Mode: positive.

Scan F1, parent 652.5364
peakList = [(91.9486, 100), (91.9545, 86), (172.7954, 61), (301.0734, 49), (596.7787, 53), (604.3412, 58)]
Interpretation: Reads as inorganic or metal-containing ion. Estimated probability 0.65. It comes off at 1262 s. Collision energy 27.5.

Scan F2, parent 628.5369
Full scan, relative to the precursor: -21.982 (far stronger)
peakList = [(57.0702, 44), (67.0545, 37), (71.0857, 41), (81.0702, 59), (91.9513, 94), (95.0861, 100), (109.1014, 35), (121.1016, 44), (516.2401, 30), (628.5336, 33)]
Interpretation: Tentative composition C41H71O4+. It comes off at 1267 s. Collision energy 27.5.

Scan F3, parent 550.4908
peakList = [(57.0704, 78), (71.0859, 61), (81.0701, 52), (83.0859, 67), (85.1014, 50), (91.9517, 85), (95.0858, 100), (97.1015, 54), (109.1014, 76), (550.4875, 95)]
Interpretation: Tentative composition C35H65O4+. It comes off at 1268 s. Collision energy 27.5.

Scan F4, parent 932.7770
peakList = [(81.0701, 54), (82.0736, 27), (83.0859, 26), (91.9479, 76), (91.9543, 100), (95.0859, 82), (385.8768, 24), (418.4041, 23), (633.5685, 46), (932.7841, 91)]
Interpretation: Tentative composition C59H104NaO6+. What was isolated is the M+1 isotope of that ion. The spectrum may be mixed. It comes off at 1273 s. Collision energy 27.5.

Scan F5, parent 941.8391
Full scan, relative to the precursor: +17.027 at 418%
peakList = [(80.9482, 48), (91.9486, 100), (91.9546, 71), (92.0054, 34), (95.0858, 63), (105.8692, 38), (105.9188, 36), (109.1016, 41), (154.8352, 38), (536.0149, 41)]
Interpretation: Tentative composition C60H110NO6+. What was isolated is the M+1 isotope of that ion. It comes off at 1282 s. Collision energy 27.5.

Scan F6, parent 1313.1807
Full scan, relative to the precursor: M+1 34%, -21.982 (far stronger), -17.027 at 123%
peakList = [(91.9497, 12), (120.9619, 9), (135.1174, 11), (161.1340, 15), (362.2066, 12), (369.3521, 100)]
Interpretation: Small ions: 161.1340 C12H17+, 135.1174 C10H15+. No formula scored well. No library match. It comes off at 1289 s. Collision energy 27.5.

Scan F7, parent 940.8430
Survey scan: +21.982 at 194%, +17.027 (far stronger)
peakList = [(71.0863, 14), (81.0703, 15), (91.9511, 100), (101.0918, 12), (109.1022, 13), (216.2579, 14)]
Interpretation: Small ions: 109.1022 C8H13+, 81.0703 C6H9+, 71.0863 C5H11+. No formula scored well. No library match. It comes off at 1290 s. Collision energy 27.5.

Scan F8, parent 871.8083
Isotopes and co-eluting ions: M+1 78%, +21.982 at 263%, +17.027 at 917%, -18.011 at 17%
peakList = [(67.0545, 9, "C5H7+"), (69.0703, 14, "C5H9+"), (71.0858, 100, "C5H11+"), (81.0702, 15, "C6H9+"), (83.0857, 20, "C6H11+"), (85.1014, 81, "C6H13+"), (91.9515, 15), (95.0856, 16, "C7H11+"), (97.1014, 18, "C7H13+"), (109.1018, 9, "C8H13+")]
Interpretation: Tentative composition C55H108NaO5+. Estimated probability 0.50. It comes off at 1301 s. Collision energy 27.5.

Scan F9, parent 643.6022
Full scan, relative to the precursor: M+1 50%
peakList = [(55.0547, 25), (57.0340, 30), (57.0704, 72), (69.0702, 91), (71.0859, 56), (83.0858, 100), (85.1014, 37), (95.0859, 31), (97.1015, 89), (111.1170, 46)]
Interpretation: Ranked ion formulas (unconfirmed): C43H79O3+ (score 0.77, explains 88%). Top candidate: [M+H]+ of C43H78O3. Assuming C43H79O3+: fragments: 111.1170 C8H15+, 97.1015 C7H13+, 95.0859 C7H11+, 85.1014 C6H13+, 83.0858 C6H11+, 71.0859 C5H11+, 69.0702 C5H9+, 57.0704 C4H9+, 57.0340 C3H5O+, 55.0547 C4H7+. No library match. It comes off at 1301 s. Collision energy 27.5.

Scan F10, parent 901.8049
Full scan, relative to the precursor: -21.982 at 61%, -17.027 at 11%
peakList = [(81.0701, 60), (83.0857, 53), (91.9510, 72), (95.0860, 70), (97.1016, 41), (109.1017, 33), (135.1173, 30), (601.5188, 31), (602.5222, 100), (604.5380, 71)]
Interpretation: Ion formula C57H106NO6+; adduct and structure open. What was isolated is the M+1 isotope of that ion. Estimated probability 0.92. It comes off at 1304 s. Collision energy 27.5.

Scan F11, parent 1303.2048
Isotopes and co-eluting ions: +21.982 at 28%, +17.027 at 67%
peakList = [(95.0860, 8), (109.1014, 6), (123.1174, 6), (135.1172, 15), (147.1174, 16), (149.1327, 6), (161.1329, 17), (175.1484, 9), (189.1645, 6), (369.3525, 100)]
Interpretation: Small ions: 161.1329 C12H17+, 149.1327 C11H17+, 147.1174 C11H15+, 135.1172 C10H15+, 123.1174 C9H15+, 109.1014 C8H13+, 95.0860 C7H11+. No formula scored well. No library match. It comes off at 1306 s. Collision energy 27.5.

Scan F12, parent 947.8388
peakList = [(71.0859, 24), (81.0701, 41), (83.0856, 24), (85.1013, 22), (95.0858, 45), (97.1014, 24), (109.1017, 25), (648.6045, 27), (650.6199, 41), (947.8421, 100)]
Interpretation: Small ions: 109.1017 C8H13+, 97.1014 C7H13+, 95.0858 C7H11+, 85.1013 C6H13+, 83.0856 C6H11+, 81.0701 C6H9+, 71.0859 C5H11+. No formula scored well. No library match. The spectrum may be mixed. It comes off at 1312 s. Collision energy 27.5.

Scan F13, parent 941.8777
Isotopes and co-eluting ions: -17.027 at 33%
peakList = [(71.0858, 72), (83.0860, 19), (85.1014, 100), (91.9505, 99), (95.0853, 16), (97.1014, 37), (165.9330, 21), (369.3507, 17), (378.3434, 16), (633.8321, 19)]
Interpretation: Small ions: 97.1014 C7H13+, 95.0853 C7H11+, 85.1014 C6H13+, 83.0860 C6H11+, 71.0858 C5H11+. No formula scored well. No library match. It comes off at 1312 s. Collision energy 27.5.

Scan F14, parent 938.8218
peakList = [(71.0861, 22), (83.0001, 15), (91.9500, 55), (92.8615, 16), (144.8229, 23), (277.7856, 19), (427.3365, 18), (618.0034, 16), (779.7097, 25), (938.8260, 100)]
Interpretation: Tentative composition C59H110NaO6+. What was isolated is the M+1 isotope of that ion. It comes off at 1312 s. Collision energy 27.5.

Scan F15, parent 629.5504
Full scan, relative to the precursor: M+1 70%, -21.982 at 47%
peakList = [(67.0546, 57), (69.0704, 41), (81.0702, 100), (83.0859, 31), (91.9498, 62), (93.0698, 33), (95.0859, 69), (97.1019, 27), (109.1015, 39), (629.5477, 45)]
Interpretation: Small ions: 109.1015 C8H13+, 97.1019 C7H13+, 95.0859 C7H11+, 93.0698 C7H9+, 83.0859 C6H11+, 81.0702 C6H9+, 69.0704 C5H9+, 67.0546 C5H7+. No formula scored well. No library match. It comes off at 1312 s. Collision energy 27.5.

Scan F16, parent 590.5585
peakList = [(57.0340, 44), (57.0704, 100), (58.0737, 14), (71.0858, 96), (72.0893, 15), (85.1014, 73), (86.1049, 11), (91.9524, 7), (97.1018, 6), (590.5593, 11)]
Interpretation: Tentative composition C39H73O3+. What was isolated is the M+1 isotope of that ion. Estimated probability 0.82. It comes off at 1318 s. Collision energy 27.5.

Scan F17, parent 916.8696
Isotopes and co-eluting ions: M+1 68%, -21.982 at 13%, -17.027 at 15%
peakList = [(71.0859, 100, "C5H11+"), (81.0702, 22, "C6H9+"), (83.0856, 27, "C6H11+"), (85.1015, 85, "C6H13+"), (91.9502, 26), (95.0860, 29, "C7H11+"), (97.1016, 24, "C7H13+"), (109.1018, 23, "C8H13+"), (617.5906, 23, "C41H77O3+"), (619.6032, 30, "C41H79O3+")]
Interpretation: Tentative composition C59H114NO5+. It comes off at 1325 s. Collision energy 27.5.

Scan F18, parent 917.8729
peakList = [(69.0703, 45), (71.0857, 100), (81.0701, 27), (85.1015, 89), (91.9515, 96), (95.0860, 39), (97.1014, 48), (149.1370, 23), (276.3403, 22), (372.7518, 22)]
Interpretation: Tentative composition C59H114NO5+. It comes off at 1326 s. Collision energy 27.5.

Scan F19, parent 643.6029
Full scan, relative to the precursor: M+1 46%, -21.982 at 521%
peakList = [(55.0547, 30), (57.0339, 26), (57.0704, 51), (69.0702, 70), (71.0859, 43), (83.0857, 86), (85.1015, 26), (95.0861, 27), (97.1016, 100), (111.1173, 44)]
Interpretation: Small ions: 111.1173 C8H15+, 97.1016 C7H13+, 95.0861 C7H11+, 85.1015 C6H13+, 83.0857 C6H11+, 71.0859 C5H11+, 69.0702 C5H9+, 57.0704 C4H9+, 57.0339 C3H5O+, 55.0547 C4H7+. No formula scored well. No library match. It comes off at 1332 s. Collision energy 27.5.

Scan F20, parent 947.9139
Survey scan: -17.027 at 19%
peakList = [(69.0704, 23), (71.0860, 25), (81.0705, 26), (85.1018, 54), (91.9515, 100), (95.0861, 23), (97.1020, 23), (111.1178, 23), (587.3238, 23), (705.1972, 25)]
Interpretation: Small ions: 111.1178 C8H15+, 97.1020 C7H13+, 95.0861 C7H11+, 85.1018 C6H13+, 81.0705 C6H9+, 71.0860 C5H11+, 69.0704 C5H9+. No formula scored well. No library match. It comes off at 1335 s. Collision energy 27.5.

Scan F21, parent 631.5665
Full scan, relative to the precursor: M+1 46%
peakList = [(67.0546, 29, "C5H7+"), (69.0701, 35, "C5H9+"), (81.0701, 48, "C6H9+"), (83.0858, 63, "C6H11+"), (91.9529, 100), (95.0860, 58, "C7H11+"), (109.1017, 26, "C8H13+"), (121.1019, 29, "C9H13+"), (135.1174, 26, "C10H15+"), (631.5634, 47, "C41H75O4+ precursor")]
Interpretation: Tentative composition C41H75O4+. Estimated probability 0.56. It comes off at 1343 s. Collision energy 27.5.

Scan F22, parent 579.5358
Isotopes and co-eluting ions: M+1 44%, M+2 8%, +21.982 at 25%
peakList = [(57.0704, 100, "C4H9+"), (71.0859, 87, "C5H11+"), (81.0704, 36, "C6H9+"), (83.0862, 44, "C6H11+"), (85.1017, 65, "C6H13+"), (91.9531, 65), (95.0859, 35, "C7H11+"), (109.1021, 33, "C8H13+"), (123.1178, 22, "C9H15+"), (579.5344, 48, "C37H71O4+ precursor")]
Interpretation: Ion C37H71O4+, likely [M+H-H2O]+ of C37H72O5; structure open. Class: Glycerolipids. Estimated probability 0.83. It comes off at 1345 s. Collision energy 27.5.

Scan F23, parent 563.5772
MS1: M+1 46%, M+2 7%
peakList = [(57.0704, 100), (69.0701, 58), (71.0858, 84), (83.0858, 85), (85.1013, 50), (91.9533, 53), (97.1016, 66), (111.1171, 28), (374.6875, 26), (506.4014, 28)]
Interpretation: Small ions: 111.1171 C8H15+, 97.1016 C7H13+, 85.1013 C6H13+, 83.0858 C6H11+, 71.0858 C5H11+, 69.0701 C5H9+, 57.0704 C4H9+. No formula scored well. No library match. It comes off at 1346 s. Collision energy 27.5.

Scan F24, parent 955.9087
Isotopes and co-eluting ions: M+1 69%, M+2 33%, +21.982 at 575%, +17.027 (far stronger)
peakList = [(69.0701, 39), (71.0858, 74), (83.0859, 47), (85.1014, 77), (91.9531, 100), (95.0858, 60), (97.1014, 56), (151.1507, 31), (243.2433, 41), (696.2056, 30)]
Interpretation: Small ions: 97.1014 C7H13+, 95.0858 C7H11+, 85.1014 C6H13+, 83.0859 C6H11+, 71.0858 C5H11+, 69.0701 C5H9+. No formula scored well. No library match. It comes off at 1348 s. Collision energy 27.5.

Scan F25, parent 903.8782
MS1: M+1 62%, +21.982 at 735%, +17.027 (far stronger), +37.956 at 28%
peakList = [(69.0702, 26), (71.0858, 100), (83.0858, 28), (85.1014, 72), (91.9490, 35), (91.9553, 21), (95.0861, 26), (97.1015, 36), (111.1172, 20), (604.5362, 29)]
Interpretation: Small ions: 111.1172 C8H15+, 97.1015 C7H13+, 95.0861 C7H11+, 85.1014 C6H13+, 83.0858 C6H11+, 71.0858 C5H11+, 69.0702 C5H9+. No formula scored well. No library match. It comes off at 1351 s. Collision energy 27.5.

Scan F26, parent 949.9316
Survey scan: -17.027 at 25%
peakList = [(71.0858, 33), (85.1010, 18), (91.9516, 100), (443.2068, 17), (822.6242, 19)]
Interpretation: Small ions: 85.1010 C6H13+, 71.0858 C5H11+. No formula scored well. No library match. It comes off at 1351 s. Collision energy 27.5.

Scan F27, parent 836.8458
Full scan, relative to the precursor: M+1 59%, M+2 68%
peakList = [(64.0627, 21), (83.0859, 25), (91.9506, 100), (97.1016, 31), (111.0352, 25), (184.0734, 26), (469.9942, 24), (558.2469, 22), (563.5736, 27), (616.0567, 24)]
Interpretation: Small ions: 97.1016 C7H13+, 83.0859 C6H11+. No formula scored well. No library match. It comes off at 1351 s. Collision energy 27.5.

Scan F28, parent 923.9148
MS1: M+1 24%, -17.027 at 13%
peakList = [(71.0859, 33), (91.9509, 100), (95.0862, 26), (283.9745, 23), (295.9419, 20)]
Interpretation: Small ions: 95.0862 C7H11+, 71.0859 C5H11+. No formula scored well. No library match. It comes off at 1352 s. Collision energy 27.5.

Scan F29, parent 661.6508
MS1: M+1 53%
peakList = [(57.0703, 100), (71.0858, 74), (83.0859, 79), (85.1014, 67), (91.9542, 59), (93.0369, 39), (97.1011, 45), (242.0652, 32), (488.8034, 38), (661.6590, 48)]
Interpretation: Small ions: 97.1011 C7H13+, 85.1014 C6H13+, 83.0859 C6H11+, 71.0858 C5H11+, 57.0703 C4H9+. Ranked ion formulas (unconfirmed): C44H85O3+ (score 0.39, explains 48%). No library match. It comes off at 1355 s. Collision energy 27.5.

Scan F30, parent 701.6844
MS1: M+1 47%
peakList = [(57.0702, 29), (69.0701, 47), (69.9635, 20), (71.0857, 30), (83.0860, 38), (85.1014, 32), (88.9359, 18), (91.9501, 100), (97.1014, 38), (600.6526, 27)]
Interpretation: Small ions: 97.1014 C7H13+, 85.1014 C6H13+, 83.0860 C6H11+, 71.0857 C5H11+, 69.0701 C5H9+, 57.0702 C4H9+. No formula scored well. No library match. It comes off at 1359 s. Collision energy 27.5.

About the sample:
Source: Mus musculus
Acquired on: Thermo Q Exactive Orbitrap
Study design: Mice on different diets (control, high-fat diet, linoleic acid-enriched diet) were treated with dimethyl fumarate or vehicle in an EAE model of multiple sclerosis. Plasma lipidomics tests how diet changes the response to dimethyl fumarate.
Medium: high-fat diet
Material: blood plasma
Treatment: vehicle
Sample: sample source: Plasma; chromatography: Reversed phase; Thermo Acclaim C30 (150 x 2.1mm,3um)
Study: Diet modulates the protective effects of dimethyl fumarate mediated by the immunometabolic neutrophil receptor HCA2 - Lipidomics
